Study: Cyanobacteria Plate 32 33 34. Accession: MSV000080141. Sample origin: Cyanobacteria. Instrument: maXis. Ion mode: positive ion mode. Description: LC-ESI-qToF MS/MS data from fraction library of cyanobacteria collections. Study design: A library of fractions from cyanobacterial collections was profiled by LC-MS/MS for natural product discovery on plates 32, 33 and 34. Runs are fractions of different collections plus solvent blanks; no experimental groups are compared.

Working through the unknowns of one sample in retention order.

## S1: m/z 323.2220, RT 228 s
[97.0660,5%], [105.0709,9%] (C8H9+), [119.0855,5%] (C9H11+), [121.0639,10%] (C8H9O+), [121.0978,5%], [123.0433,13%] (C7H7O2+), [135.0782,4%], [137.0607,10%] (C8H9O2+), [145.1000,4%] (C11H13+), [147.0845,5%], [151.0761,7%] (C9H11O2+), [151.1111,5%] (C10H15O+), [153.0912,5%] (C9H13O2+), [161.1316,6%] (C12H17+), [163.1095,6%], [165.1256,5%], [168.9191,6%], [171.1158,6%] (C13H15+), [174.1017,4%], [179.1406,5%], [180.1149,7%] (C11H16O2+•), [189.1243,7%], [193.1225,4%] (C12H17O2+), [207.1393,7%] (C13H19O2+), [221.1519,8%], [235.1295,6%], [242.9832,4%], [253.1432,4%] (C14H21O4+ loss of C5H10), [259.2032,5%], [277.2126,9%], [287.2000,11%] (C19H27O2+ loss of 2 H2O), [295.2263,16%] (C18H31O3+ loss of CO), [305.2117,53%] (C19H29O3+ loss of H2O), [306.2112,16%], [307.2192,5%], [323.2216,100%] (precursor)
Result: Ion C19H31O4+, likely [M+H]+ of C19H30O4; structure open. (p = 0.78)

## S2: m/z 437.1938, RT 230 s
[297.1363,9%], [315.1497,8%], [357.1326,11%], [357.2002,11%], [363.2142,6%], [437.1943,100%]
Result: Ion formula probably C24H30NaO6+. A better scan would help confirm this.

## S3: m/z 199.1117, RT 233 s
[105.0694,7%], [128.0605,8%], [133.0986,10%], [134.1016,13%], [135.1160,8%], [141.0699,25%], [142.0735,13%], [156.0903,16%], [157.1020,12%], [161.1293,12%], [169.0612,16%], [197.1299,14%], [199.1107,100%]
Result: Ion formula probably C14H15O+.

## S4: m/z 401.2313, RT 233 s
[105.0695,6%] (C8H9+), [109.1016,100%] (C8H13+), [110.1060,5%], [118.0789,7%], [119.0856,10%] (C9H11+), [127.1123,12%] (C8H15O+), [128.0601,7%], [128.1179,4%], [129.0689,8%] (C10H9+), [131.0845,6%] (C10H11+), [133.1006,9%] (C10H13+), [137.0579,6%], [137.0973,12%], [142.0864,5%], [145.0653,18%] (C10H9O+), [145.1063,4%], [157.1044,6%], [159.1188,11%], [161.0956,25%] (C11H13O+), [165.0570,4%], [174.0743,5%], [175.1146,7%], [179.1057,6%] (C11H15O2+), [189.0912,15%] (C12H13O2+), [203.1078,13%] (C13H15O2+), [205.1227,5%] (C13H17O2+), [227.1051,6%] (C15H15O2+), [229.1160,8%], [231.1015,31%] (C14H15O3+), [232.1038,7%], [247.1332,5%] (C15H19O3+), [249.1265,7%], [303.2255,7%], [323.1941,4%], [383.2198,9%] (C24H31O4+ loss of H2O), [401.2310,30%] (precursor)
Result: Ion formula probably C24H33O5+. (p = 0.65)

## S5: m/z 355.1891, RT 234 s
[105.0701,3%] (C8H9+), [119.0870,4%], [133.0974,3%], [145.1002,3%] (C11H13+), [157.1020,3%] (C12H13+), [160.0840,2%], [168.0924,2%] (C13H12+•), [171.1132,3%], [182.1069,2%], [196.1211,3%], [197.1324,9%] (C15H17+), [199.1136,2%], [211.1448,3%], [212.1576,5%], [219.1129,2%], [255.1761,3%], [277.1546,6%] (C18H22NaO+ loss of C2H6O3), [278.1628,2%] (C18H23NaO+•), [279.1405,2%], [293.1499,4%] (C18H22NaO2+ loss of C2H6O2), [294.1590,2%] (C18H23NaO2+•), [295.1664,11%] (C18H24NaO2+ loss of C2H4O2), [296.1693,5%], [297.1457,7%] (C17H22NaO3+ loss of C3H6O), [297.1801,2%], [312.1667,7%], [313.1771,2%] (C18H26NaO3+ loss of C2H2O), [317.1015,2%], [337.1782,3%] (C20H26NaO3+ loss of H2O), [338.1820,2%], [353.2304,4%], [355.1878,100%] (precursor)
Result: Ion C20H28NaO4+, likely [M+Na]+ of C20H28O4; structure open. (p = 0.83)

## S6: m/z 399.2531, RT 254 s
[107.0847,7%] (C8H11+), [109.1010,100%] (C8H13+), [110.1049,8%], [119.0847,11%] (C9H11+), [121.0623,9%], [127.1123,8%] (C8H15O+), [128.0587,6%], [128.1125,6%], [131.0838,6%], [135.0789,6%], [143.0846,14%] (C11H11+), [144.0950,7%], [145.0668,9%], [145.0999,12%], [146.0722,7%], [147.0818,17%], [157.1000,6%] (C12H13+), [159.0803,31%] (C11H11O+), [161.0935,9%], [168.0940,7%], [172.0870,7%], [173.0953,22%] (C12H13O+), [173.1324,8%] (C13H17+), [177.1288,6%], [179.1058,8%] (C11H15O2+), [183.1172,17%] (C14H15+), [187.1080,6%], [196.0894,16%] (C14H12O+•), [201.1286,34%] (C14H17O+), [202.1319,12%], [211.1124,17%] (C15H15O+), [229.1219,54%] (C15H17O2+), [230.1272,7%], [381.2441,51%] (C25H33O3+ loss of H2O), [382.2500,16%], [399.2505,56%] (precursor)
Result: Ion C25H35O4+, likely [M+H]+ of C25H34O4; structure open. Likely class: Prenol lipids. (p = 0.86).
Possible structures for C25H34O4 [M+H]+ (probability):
- Apo-12a(2)-fucoxanthinal, CC(C=O)=CC=CC=C(C)C=CC=C(C)C(=O)CC12OC1(C)CC(O)CC2(C)C, p=23%
- CC(C=O)=CC=CC=C(C)C=CC=C(C)C(O)=CC(=O)C1(C)CC(O)CC1(C)C, p=18%
- not listed, p=59%

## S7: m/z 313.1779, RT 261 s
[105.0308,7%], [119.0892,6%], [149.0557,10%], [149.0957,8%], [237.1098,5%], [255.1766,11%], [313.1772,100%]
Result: Ion formula probably C18H26NaO3+. A better scan would help confirm this.

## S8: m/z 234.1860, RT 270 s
[104.0492,4%] (C7H6N+), [105.0334,45%] (C7H5O+), [106.0354,4%], [107.0406,2%], [122.0590,5%] (C7H8NO+), [178.1224,7%] (C11H16NO+ loss of C4H8), [179.1252,1%], [234.1861,100%] (precursor)
Result: [M+H]+ of C15H23NO; best candidate, uncertain: N,N-dibutylbenzamide, CCCCN(CCCC)C(=O)c1ccccc1. Likely class: Benzene and substituted derivatives. (p = 0.51).
Possible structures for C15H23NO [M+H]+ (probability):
- N,N-dibutylbenzamide, CCCCN(CCCC)C(=O)c1ccccc1, p=51%
- not listed, p=49%

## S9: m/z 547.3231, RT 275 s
[98.0945,5%], [112.1097,4%], [127.1218,11%] (C7H15N2+), [138.0914,11%] (C8H12NO+), [155.1172,10%] (C8H15N2O+), [181.0922,7%] (C4H13N4O4+), [181.1310,5%] (C8H15N5+•), [183.1121,15%] (C9H15N2O2+), [210.1171,6%], [211.1054,7%], [220.1360,4%], [222.1193,8%] (C6H16N5O4+), [223.1083,5%] (C11H15N2O3+), [254.1875,10%], [267.1396,8%], [280.1650,7%] (C14H22N3O3+), [280.1979,13%] (C10H26N5O4+), [294.1813,6%] (C15H24N3O3+), [320.2010,4%] (C22H26NO+), [337.2300,13%], [365.2234,8%] (C23H29N2O2+), [446.2784,6%], [448.2166,5%] (C21H30N5O6+ loss of C6H13N), [462.2658,7%], [545.3342,7%], [547.3232,100%] (precursor)
Result: Likely Westiellamide, CC(C)C1NC(=O)C2N=C(OC2C)C(C(C)C)NC(=O)C2N=C(OC2C)C(C(C)C)NC(=O)C2N=C1OC2C (C27H42N6O6, [M+H]+). (p = 0.71).
Possible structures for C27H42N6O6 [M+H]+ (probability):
- Westiellamide, CC(C)C1NC(=O)C2N=C(OC2C)C(C(C)C)NC(=O)C2N=C(OC2C)C(C(C)C)NC(=O)C2N=C1OC2C, p=71%
- not listed, p=29%

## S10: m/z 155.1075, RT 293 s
[99.0435,9%] (C5H7O2+ loss of C4H8), [100.0467,5%], [113.0590,19%] (C6H9O2+ loss of C3H6), [155.1067,100%] (precursor)
Result: Ion formula probably C9H15O2+. (p = 0.80)

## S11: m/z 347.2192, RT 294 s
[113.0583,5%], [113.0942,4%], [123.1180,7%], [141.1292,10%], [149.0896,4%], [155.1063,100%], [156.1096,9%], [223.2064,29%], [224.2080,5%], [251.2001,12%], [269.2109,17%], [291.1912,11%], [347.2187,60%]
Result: Formula candidates: C19H32NaO4+ 0.26. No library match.

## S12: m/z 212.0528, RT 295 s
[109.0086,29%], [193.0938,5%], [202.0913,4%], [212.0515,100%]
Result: Ion formula probably C13H10NS+.

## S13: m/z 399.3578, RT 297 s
[109.1022,5%] (C8H13+), [110.1064,2%], [121.0655,3%], [123.1181,2%], [273.0942,2%], [277.1831,3%], [296.2948,100%] (C19H38NO+), [297.2990,25%], [298.3040,5%], [341.1408,4%], [399.3570,11%] (precursor)
Result: [M+H]+ of C23H46N2O3; probably pendecamaine, CCCCCCCCCCCCCCCC(=O)NCCC[N+](C)(C)CC(=O)[O-] or a near isomer. Likely class: Carboxylic acids and derivatives. (p = 0.80).
Possible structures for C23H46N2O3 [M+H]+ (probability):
- pendecamaine, CCCCCCCCCCCCCCCC(=O)NCCC[N+](C)(C)CC(=O)[O-], p=80%
- not listed, p=20%

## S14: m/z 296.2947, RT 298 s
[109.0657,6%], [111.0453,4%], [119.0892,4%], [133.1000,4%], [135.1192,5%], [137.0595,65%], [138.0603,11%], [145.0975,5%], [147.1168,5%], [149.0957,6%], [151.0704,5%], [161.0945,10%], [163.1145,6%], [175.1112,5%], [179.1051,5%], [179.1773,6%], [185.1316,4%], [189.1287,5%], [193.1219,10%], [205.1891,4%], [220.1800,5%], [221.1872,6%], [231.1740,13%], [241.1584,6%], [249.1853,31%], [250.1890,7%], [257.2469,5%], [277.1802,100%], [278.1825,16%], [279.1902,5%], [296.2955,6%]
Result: No formula scored well. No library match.

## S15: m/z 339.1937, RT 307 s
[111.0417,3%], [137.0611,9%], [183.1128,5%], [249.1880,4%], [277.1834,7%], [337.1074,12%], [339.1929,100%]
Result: Ion formula probably C20H28NaO3+. A better scan would help confirm this.

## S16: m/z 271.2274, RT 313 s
[94.0773,5%], [95.0866,7%], [107.0852,13%] (C8H11+), [109.1027,5%], [111.1177,5%] (C8H15+), [113.0975,12%], [119.0812,7%], [121.1036,5%], [123.1189,13%], [125.0939,4%], [135.1170,6%] (C10H15+), [141.1273,34%] (C9H17O+), [142.1309,5%], [151.1495,8%], [155.1069,100%] (C9H15O2+), [156.1111,18%], [179.1454,7%], [205.1958,13%] (C15H25+ loss of CH6O3), [215.1805,7%], [223.2058,51%] (C15H27O+ loss of CH4O2), [224.2066,17%], [233.1975,5%], [235.2077,9%], [251.1991,21%], [252.2038,11%], [253.2126,12%], [271.2259,16%] (precursor)
Result: Ion C16H31O3+, likely [M+H]+ of C16H30O3; structure open. (p = 0.80)
